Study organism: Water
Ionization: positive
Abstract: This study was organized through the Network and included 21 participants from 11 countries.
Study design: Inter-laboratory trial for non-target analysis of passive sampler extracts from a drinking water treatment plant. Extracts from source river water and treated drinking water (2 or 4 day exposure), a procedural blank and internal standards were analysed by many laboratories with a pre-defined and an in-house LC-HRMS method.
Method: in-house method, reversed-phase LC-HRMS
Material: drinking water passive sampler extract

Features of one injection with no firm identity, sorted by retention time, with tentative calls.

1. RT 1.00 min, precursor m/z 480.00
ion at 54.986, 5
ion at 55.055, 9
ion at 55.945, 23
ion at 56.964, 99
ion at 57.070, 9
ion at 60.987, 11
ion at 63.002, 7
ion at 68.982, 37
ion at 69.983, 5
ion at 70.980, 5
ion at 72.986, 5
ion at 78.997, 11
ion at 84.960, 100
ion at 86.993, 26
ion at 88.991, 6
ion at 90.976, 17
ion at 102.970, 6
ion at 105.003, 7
Likely inorganic or metal-containing ion. Confidence 0.80.

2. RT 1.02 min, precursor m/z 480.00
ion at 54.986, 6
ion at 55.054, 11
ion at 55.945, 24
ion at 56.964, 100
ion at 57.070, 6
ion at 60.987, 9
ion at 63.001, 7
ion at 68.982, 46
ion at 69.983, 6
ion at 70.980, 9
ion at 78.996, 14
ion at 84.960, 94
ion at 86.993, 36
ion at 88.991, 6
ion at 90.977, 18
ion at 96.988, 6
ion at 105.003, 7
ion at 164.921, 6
Likely inorganic or metal-containing ion. Confidence 0.80.

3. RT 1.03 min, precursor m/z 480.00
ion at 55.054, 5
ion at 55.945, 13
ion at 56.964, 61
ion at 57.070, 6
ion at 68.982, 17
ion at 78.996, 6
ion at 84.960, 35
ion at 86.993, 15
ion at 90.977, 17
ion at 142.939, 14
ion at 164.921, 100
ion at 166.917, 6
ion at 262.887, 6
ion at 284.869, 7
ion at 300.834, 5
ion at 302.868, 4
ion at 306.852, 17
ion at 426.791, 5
Likely inorganic or metal-containing ion. Confidence 0.80.
